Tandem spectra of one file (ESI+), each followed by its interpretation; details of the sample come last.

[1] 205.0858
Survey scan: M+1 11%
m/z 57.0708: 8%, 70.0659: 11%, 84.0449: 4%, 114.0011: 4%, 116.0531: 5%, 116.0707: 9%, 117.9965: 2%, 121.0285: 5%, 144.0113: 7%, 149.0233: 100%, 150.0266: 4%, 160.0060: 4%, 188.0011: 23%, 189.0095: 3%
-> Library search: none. Formula: undetermined. Neutral losses: C4H8 to 149.0233. Low-mass fragments fit 121.0285 C7H5O2+. Eluted at 10.4 min. Collision energy 35.

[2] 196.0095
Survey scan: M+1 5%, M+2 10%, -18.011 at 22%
m/z 74.0065: 28% "C2H4NS+", 74.0243: 17% "C2H4NO2+", 78.9677: 65% "CH3S2+", 91.0499: 22%, 102.0286: 19%, 106.9623: 44% "C2H3OS2+ loss of C3H7NO2", 120.0115: 100% "C3H6NO2S+ loss of C2H4OS", 122.0274: 11% "C3H8NO2S+ loss of C2H2OS", 148.0335: 57%, 149.0372: 18%, 151.9833: 20% "C3H6NO2S2+ loss of C2H4O", 177.9994: 11% "C5H8NO2S2+ loss of H2O", 178.9829: 19% "C5H7O3S2+ loss of NH3", 196.0096: 11% "precursor"
-> C5H10NO3S2+; most likely C5H9NO3S2 as [M+H]+. No structure assigned. Class: Carboxylic acids and derivatives. Eluted at 10.5 min. Collision energy 35.
Possible structures for C5H9NO3S2 [M+H]+ (probability): NC(CSSCC=O)C(=O)O (in silico), p=17%; 3-(acetyldisulfanyl)-2-aminopropanoic acid, CC(=O)SSCC(N)C(=O)O, p=3%; other, p=80%

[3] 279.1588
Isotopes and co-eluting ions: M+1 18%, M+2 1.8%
m/z 57.0708: 6% "C4H9+", 84.0813: 6%, 149.0233: 100% "C8H5O3+", 150.0267: 4%
-> Tentatively Dibutyl phthalate, CCCCOC(=O)c1ccccc1C(=O)OCCCC or a related isomer (C16H22O4, [M+H]+). Class: Benzene and substituted derivatives. Eluted at 10.5 min. Collision energy 35.
Possible structures for C16H22O4 [M+H]+ (probability): Dibutyl phthalate, CCCCOC(=O)c1ccccc1C(=O)OCCCC, p=65%; Diisobutyl phthalate, CC(C)COC(=O)c1ccccc1C(=O)OCC(C)C, p=4%; other, p=31%

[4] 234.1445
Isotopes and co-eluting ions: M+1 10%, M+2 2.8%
m/z 60.0452: 72% "C2H6NO+", 70.0659: 20% "C4H8N+", 84.0450: 50% "C4H6NO+", 84.0813: 100% "C5H10N+", 101.1076: 13% "C5H13N2+", 106.0502: 76% "C3H8NO3+", 115.0868: 19% "C5H11N2O+", 129.1022: 80% "C6H13N2O+", 130.0500: 26% "C5H8NO3+", 130.0862: 55% "C6H12NO2+", 144.9929: 19%, 147.1127: 48% "C6H15N2O2+ loss of C3H5NO2", 172.0600: 14%, 234.1445: 40% "precursor"
-> Likely Seryl-lysine, NCCCCC(NC(=O)C(N)CO)C(=O)O or a close isomer (C9H19N3O4, [M+H]+). Class: Carboxylic acids and derivatives. Eluted at 10.5 min. Collision energy 35.
Possible structures for C9H19N3O4 [M+H]+ (probability): Seryl-lysine, NCCCCC(NC(=O)C(N)CO)C(=O)O, p=71%; other, p=29%

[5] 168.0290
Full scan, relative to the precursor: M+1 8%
m/z 94.0293: 6% "C5H4NO+ loss of C2H2O3", 112.0395: 5% "C5H6NO2+ loss of C2O2", 122.0239: 3%, 140.0342: 100% "C6H6NO3+ loss of CO", 141.0377: 3%, 168.0292: 87% "precursor"
-> Tentatively 2,6-Pyridinedicarboxylic acid, O=C(O)c1cccc(C(=O)O)n1 (C7H5NO4, [M+H]+). Class: Pyridines and derivatives. Eluted at 10.6 min. Collision energy 35.
Possible structures for C7H5NO4 [M+H]+ (probability): 2,6-Pyridinedicarboxylic acid, O=C(O)c1cccc(C(=O)O)n1, p=52%; 6-formyl-5-hydroxypyridine-2-carboxylic acid, O=Cc1nc(C(=O)O)ccc1O, p=5%; 6-formyl-4-oxo-1H-pyridine-2-carboxylic acid, O=Cc1cc(=O)cc(C(=O)O)[nH]1, p=3%; other, p=40%

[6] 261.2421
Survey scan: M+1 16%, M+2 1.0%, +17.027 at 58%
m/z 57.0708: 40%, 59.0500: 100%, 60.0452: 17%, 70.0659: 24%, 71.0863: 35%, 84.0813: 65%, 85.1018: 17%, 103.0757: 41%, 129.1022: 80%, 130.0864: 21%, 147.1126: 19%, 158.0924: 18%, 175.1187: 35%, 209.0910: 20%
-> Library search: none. Formula: undetermined. Low-mass fragments fit 103.0757 C5H11O2+, 85.1018 C6H13+. Eluted at 10.6 min. Collision energy 35.

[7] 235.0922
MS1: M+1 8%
m/z 60.0452: 81% "C2H6NO+", 84.0450: 63% "C4H6NO+", 84.0813: 52% "C5H10N+", 88.0398: 22% "C3H6NO2+", 101.0600: 13% "C5H9O2+", 106.0502: 100% "C3H8NO3+", 129.1023: 40% "C6H13N2O+", 130.0499: 32% "C5H8NO3+ (*C(=O)CCC(N)C(=O)O)", 130.0863: 26% "C6H12NO2+", 147.1127: 21% "C6H15N2O2+ loss of C2O4", 148.0605: 13% "C5H10NO4+ (*CC(=O)NC(CO)C(=O)O)", 159.0652: 10% "C7H11O4+ loss of CH4N2O2", 172.0603: 15% "C7H10NO4+ loss of CH5NO2", 217.0816: 11% "C8H13N2O5+ loss of H2O"
-> Likely NC(CCC(=O)NC(CO)C(=O)O)C(=O)O (C8H14N2O6, [M+H]+). Class: Carboxylic acids and derivatives. Eluted at 10.6 min. Collision energy 35.
Possible structures for C8H14N2O6 [M+H]+ (probability): NC(CCC(=O)NC(CO)C(=O)O)C(=O)O, p=73%; other, p=27%

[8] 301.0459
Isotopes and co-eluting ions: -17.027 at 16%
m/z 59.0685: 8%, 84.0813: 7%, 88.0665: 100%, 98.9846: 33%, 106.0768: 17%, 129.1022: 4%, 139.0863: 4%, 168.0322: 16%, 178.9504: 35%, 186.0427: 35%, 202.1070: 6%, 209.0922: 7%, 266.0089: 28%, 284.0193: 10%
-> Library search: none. Formula: undetermined. Neutral losses: H2O + NH3 to 266.0089. Low-mass fragments fit 84.0813 C5H10N+. Eluted at 10.7 min. Collision energy 35.

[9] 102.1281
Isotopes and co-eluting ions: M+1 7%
m/z 58.0659: 3% "C3H8N+ loss of C3H8", 72.0815: 1% "C4H10N+ loss of C2H6", 74.0971: 11% "C4H12N+ loss of C2H4", 102.1281: 100% "precursor"
-> Likely Triethylamine, CCN(CC)CC (C6H15N, [M+H]+). Class: Organonitrogen compounds. Eluted at 10.7 min. Collision energy 35.
Possible structures for C6H15N [M+H]+ (probability): Triethylamine, CCN(CC)CC, p=77%; other, p=23%

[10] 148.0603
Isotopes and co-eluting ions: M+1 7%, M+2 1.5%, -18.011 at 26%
m/z 65.0394: 9%, 72.0815: 34%, 84.0450: 100% "C4H6NO+ loss of CH2O2 + H2O", 84.0812: 3%, 93.0340: 6%, 102.0287: 3%, 102.0553: 31% "C4H8NO2+ loss of CH2O2", 114.1189: 9%, 121.0285: 46%, 130.0499: 29% "C5H8NO3+ loss of H2O", 130.0864: 5%, 131.1451: 3%, 148.0604: 8% "precursor"
-> Likely glutamic acid, NC(CCC(=O)O)C(=O)O or a close isomer (C5H9NO4, [M+H]+). Class: Carboxylic acids and derivatives. Eluted at 10.7 min. Collision energy 35.
Possible structures for C5H9NO4 [M+H]+ (probability): glutamic acid, NC(CCC(=O)O)C(=O)O, p=43%; other, p=57%

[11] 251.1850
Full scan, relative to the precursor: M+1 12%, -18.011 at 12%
m/z 57.0344: 7% "C3H5O+", 59.0500: 100% "C3H7O+", 84.0814: 3%, 101.0600: 4% "C5H9O2+", 104.1073: 4%, 117.0912: 10% "C6H13O2+", 136.0615: 3%, 234.1712: 3%
-> Tentatively Tetrapropylene glycol, CC(O)COC(C)COC(C)COC(C)CO or a related isomer (C12H26O5, [M+H]+). Class: Organooxygen compounds. Eluted at 10.8 min. Collision energy 35.
Possible structures for C12H26O5 [M+H]+ (probability): Tetrapropylene glycol, CC(O)COC(C)COC(C)COC(C)CO, p=32%; CC(O)COCC(C)OC(C)COCC(C)O, p=7%; 1-[2-[2-(2-hydroxypropoxy)propoxy]propoxy]propan-2-ol, CC(O)COCC(C)OCC(C)OCC(C)O, p=6%; 3-[3-[3-(3-hydroxypropoxy)propoxy]propoxy]propan-1-ol, OCCCOCCCOCCCOCCCO, p=4%; other, p=51%

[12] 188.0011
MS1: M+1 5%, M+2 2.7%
m/z 70.0295: 2% "C3H4NO+", 83.0862: 2%, 84.0815: 3%, 86.0065: 8% "C3H4NS+", 86.9902: 1% "C3H3OS+", 88.0221: 6% "C3H6NS+ loss of C3O4", 91.1136: 2%, 98.0240: 5% "C4H4NO2+ loss of C2H2O2S", 98.9903: 1% "C4H3OS+ loss of C2H3NO3", 114.0010: 22% "C4H4NOS+ loss of C2H2O3", 127.0065: 1%, 142.0432: 1%, 144.0110: 2% "C5H6NO2S+ loss of CO2", 188.0011: 100% "precursor"
-> Ion formula probably C6H6NO4S+. Eluted at 10.8 min. Collision energy 35.

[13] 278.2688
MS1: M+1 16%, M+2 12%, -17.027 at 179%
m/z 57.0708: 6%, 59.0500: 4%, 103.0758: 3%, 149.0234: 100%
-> Composition C15H36NO3+; not identified further. This ion alone may not settle the call. Eluted at 10.9 min. Collision energy 35.

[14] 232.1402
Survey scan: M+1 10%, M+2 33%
m/z 60.0565: 18%, 70.0659: 56% "C4H8N+", 84.0812: 3% "C5H10N+", 100.0510: 13% "C3H6N3O+", 112.0872: 10% "C5H10N3+", 115.0868: 9% "C5H11N2O+", 116.0708: 19% "C5H10NO2+", 158.0924: 18% "C6H12N3O2+ loss of C2H6N2O", 172.1081: 13% "C7H14N3O2+ loss of CH4N2O", 173.0921: 21% "C7H13N2O3+ loss of CH5N3", 175.1190: 15% "C6H15N4O2+ loss of C2H3NO", 198.0876: 6%, 215.1137: 24% "C8H15N4O3+ loss of NH3", 232.1403: 100% "precursor"
-> Tentatively Gly-Arg, N=C(N)NCCCC(NC(=O)CN)C(=O)O or a related isomer (C8H17N5O3, [M+H]+). Class: Carboxylic acids and derivatives. Eluted at 10.9 min. Collision energy 35.
Possible structures for C8H17N5O3 [M+H]+ (probability): Gly-Arg, N=C(N)NCCCC(NC(=O)CN)C(=O)O, p=65%; Arginylglycine, N=C(N)NCCCC(N)C(=O)NCC(=O)O, p=3%; other, p=32%

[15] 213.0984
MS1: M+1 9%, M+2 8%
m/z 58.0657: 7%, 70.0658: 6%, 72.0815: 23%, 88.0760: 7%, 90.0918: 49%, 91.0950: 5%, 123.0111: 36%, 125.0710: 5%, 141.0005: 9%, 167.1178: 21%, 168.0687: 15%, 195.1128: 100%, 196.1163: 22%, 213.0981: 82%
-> Composition C7H18NO4S+; not identified further. What was isolated is the M+1 isotope of that ion. Eluted at 11.0 min. Collision energy 35.

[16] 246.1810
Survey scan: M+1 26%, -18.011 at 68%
m/z 58.0660: 19% "C3H8N+", 70.0658: 20% "C4H8N+", 72.0815: 18% "C4H10N+", 84.0813: 15% "C5H10N+", 112.1123: 32% "C7H14N+", 116.0707: 13% "C5H10NO2+", 129.1386: 14% "C7H17N2+", 136.0617: 19%, 146.1651: 14% "C7H20N3+", 154.0860: 16% "C8H12NO2+ loss of C3H12N2O", 172.0967: 26% "C8H14NO3+ loss of C3H10N2", 229.1544: 53%, 230.1583: 7%, 246.1809: 100% "precursor"
-> Composition C11H24N3O3+; not identified further. Class: Carboxylic acids and derivatives. Eluted at 11.0 min. Collision energy 35.

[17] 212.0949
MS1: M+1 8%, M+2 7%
m/z 58.0660: 2% "C3H8N+", 59.0499: 1% "C3H7O+", 70.0657: 1% "C4H8N+", 72.0815: 7% "C4H10N+", 90.0918: 15% "C4H12NO+", 98.0604: 1% "C5H8NO+", 123.0111: 11% "C3H7O3S+ loss of C4H11NO", 125.0711: 2%, 167.1180: 5%, 168.0688: 4% "C5H14NO3S+ loss of C2H4O", 195.1128: 31%, 196.1154: 1%, 212.0950: 100% "precursor"
-> C7H18NO4S+; most likely C7H17NO4S as [M+H]+. No structure assigned. Class: Organic sulfonic acids and derivatives. Eluted at 11.1 min. Collision energy 35.
Possible structures for C7H17NO4S [M+H]+ (probability): C[N+](C)(CCO)CCCS(=O)(=O)[O-], p=44%; other, p=56%

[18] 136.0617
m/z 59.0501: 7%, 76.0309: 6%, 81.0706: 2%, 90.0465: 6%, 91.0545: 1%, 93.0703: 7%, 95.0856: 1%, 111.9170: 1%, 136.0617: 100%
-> Ion formula probably C5H6N5+. The call may need more than this one scan. The spectrum may be mixed. Eluted at 11.1 min. Collision energy 35.

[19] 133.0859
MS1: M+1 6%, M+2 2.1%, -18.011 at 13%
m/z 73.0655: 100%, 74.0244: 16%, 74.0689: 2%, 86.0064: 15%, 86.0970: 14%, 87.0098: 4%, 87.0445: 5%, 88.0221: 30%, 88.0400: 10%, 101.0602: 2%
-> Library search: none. Formula: undetermined. Neutral losses: C2H4O2 to 73.0655. Low-mass fragments fit 88.0400 C3H6NO2+, 87.0445 C4H7O2+. Eluted at 11.1 min. Collision energy 35.

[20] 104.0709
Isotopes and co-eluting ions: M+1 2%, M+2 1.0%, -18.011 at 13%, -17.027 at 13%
m/z 57.0343: 7% "C3H5O+ loss of CH5NO", 58.0659: 30% "C3H8N+ loss of CH2O2", 59.0693: 20%, 69.0342: 20% "C4H5O+ loss of H2O + NH3", 73.0849: 13%, 74.0971: 53%, 75.1004: 100%, 86.0606: 63% "C4H8NO+ loss of H2O", 87.0446: 93% "C4H7O2+ loss of NH3", 104.0709: 24% "precursor"
-> C4H10NO2+; most likely C4H9NO2 as [M+H]+. No structure assigned. Eluted at 11.1 min. Collision energy 35.
Possible structures for C4H9NO2 [M+H]+ (probability): 3-aminoisobutanoic acid, CC(CN)C(=O)O, p=32%; gamma-Aminobutyric acid, NCCCC(=O)O, p=8%; other, p=60%

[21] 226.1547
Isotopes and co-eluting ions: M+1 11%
m/z 70.0658: 7% "C4H8N+", 84.0813: 8% "C5H10N+", 125.0710: 20% "C6H9N2O+", 153.0656: 2%, 154.0742: 2%, 181.1336: 5% "C10H17N2O+ loss of CH3NO", 209.1284: 100% "C11H17N2O2+ loss of NH3", 210.1317: 6%, 226.1549: 48% "precursor"
-> C11H20N3O2+; most likely C11H19N3O2 as [M+H]+. No structure assigned. Class: Carboxylic acids and derivatives. Eluted at 11.2 min. Collision energy 35.
Possible structures for C11H19N3O2 [M+H]+ (probability): NCCCCC1NC(=O)C2CCCN2C1=O, p=30%; other, p=70%

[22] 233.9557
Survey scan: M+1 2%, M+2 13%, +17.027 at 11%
m/z 73.0291: 7% "C3H5O2+", 74.0244: 58% "C2H4NO2+", 88.0398: 55% "C3H6NO2+", 89.0477: 21%, 105.9783: 16%, 106.9861: 14%, 136.9723: 6% "C3H5O2S2+ loss of H3NO3S", 151.9834: 16% "C3H6NO2S2+ loss of H2O3S", 152.9912: 100%, 153.9999: 5% "C3H8NO2S2+ loss of SO3", 168.9861: 6%, 176.0001: 2%, 187.9503: 6% "C2H6NO3S3+ loss of CH2O2", 233.9559: 14% "precursor"
-> C3H8NO5S3+; most likely C3H7NO5S3 as [M+H]+. No structure assigned. Class: Carboxylic acids and derivatives. Eluted at 11.3 min. Collision energy 35.

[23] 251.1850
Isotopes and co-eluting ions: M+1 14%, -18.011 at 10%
m/z 57.0344: 6% "C3H5O+", 59.0500: 100% "C3H7O+", 73.0290: 2%, 74.0245: 3%, 88.0398: 7%, 101.0600: 5% "C5H9O2+", 104.1069: 4%, 117.0912: 12% "C6H13O2+", 136.0616: 6%, 151.9831: 3%, 152.9913: 16%, 233.9557: 16%
-> Tentatively Tetrapropylene glycol, CC(O)COC(C)COC(C)COC(C)CO (C12H26O5, [M+H]+). Class: Organooxygen compounds. A better scan would help confirm this. Eluted at 11.3 min. Collision energy 35.
Possible structures for C12H26O5 [M+H]+ (probability): Tetrapropylene glycol, CC(O)COC(C)COC(C)COC(C)CO, p=62%; CC(O)COC(C)COCC(C)OCC(C)O, p=3%; other, p=35%

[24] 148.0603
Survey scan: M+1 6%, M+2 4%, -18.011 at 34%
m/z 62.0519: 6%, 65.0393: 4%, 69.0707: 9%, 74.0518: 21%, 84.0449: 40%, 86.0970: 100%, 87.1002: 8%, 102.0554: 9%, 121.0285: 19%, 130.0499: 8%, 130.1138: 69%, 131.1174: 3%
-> Composition C5H10NO4+; not identified further. Some main peaks are unassigned, so the spectrum may be mixed. Eluted at 11.4 min. Collision energy 35.

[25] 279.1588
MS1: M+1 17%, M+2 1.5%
m/z 57.0708: 5% "C4H9+", 149.0233: 100% "C8H5O3+", 150.0266: 4%
-> Tentatively Dibutyl phthalate, CCCCOC(=O)c1ccccc1C(=O)OCCCC or a related isomer (C16H22O4, [M+H]+). Class: Benzene and substituted derivatives. Eluted at 11.5 min. Collision energy 35.
Possible structures for C16H22O4 [M+H]+ (probability): Dibutyl phthalate, CCCCOC(=O)c1ccccc1C(=O)OCCCC, p=55%; Diisobutyl phthalate, CC(C)COC(=O)c1ccccc1C(=O)OCC(C)C, p=11%; other, p=34%

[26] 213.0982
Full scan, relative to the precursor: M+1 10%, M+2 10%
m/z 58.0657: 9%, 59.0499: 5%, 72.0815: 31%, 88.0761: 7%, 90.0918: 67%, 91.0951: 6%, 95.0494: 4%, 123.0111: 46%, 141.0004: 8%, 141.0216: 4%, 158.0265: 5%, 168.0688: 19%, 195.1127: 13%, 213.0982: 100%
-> Composition C7H18NO4S+; not identified further. Class: Organic sulfonic acids and derivatives. What was isolated is the M+1 isotope of that ion. Eluted at 11.5 min. Collision energy 35.

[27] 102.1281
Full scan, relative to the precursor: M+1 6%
m/z 58.0660: 4% "C3H8N+ loss of C3H8", 72.0816: 2% "C4H10N+ loss of C2H6", 74.0972: 11% "C4H12N+ loss of C2H4", 102.1281: 100% "precursor"
-> Likely Triethylamine, CCN(CC)CC (C6H15N, [M+H]+). Class: Organonitrogen compounds. Eluted at 11.5 min. Collision energy 35.
Possible structures for C6H15N [M+H]+ (probability): Triethylamine, CCN(CC)CC, p=77%; other, p=23%

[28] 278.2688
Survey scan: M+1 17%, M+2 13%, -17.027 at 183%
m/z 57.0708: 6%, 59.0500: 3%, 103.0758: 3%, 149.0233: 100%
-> Composition C15H36NO3+; not identified further. This ion alone may not settle the call. Eluted at 11.5 min. Collision energy 35.

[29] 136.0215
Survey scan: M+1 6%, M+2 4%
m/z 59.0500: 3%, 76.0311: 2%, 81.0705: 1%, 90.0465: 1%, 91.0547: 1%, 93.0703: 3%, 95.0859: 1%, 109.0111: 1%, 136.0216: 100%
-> Ion formula probably C7H6NS+. The call may need more than this one scan. Eluted at 11.6 min. Collision energy 35.

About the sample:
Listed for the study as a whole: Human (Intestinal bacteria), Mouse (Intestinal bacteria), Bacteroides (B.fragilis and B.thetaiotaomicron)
MS platform: Thermo Q-Exactive HF
Preparation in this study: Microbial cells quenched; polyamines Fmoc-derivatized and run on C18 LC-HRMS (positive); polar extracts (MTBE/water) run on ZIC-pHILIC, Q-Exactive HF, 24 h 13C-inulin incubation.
Sample: time: 24 h; treatment: 13C-labelled inulin tracer; method: HILIC-HRMS; material: microbial cells; sample source: Human feces
Dataset: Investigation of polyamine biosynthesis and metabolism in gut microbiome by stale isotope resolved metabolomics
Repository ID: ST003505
